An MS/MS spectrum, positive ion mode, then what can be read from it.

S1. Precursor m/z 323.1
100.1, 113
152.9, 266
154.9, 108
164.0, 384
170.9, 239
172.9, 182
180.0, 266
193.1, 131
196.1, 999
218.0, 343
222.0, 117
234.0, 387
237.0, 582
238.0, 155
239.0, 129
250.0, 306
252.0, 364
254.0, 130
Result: Reads as metal adduct ion. Observed at 26.1 min.

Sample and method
Source: Brachypodium distachyon
Mass spectrometer: TripleTOF 6600
Preparation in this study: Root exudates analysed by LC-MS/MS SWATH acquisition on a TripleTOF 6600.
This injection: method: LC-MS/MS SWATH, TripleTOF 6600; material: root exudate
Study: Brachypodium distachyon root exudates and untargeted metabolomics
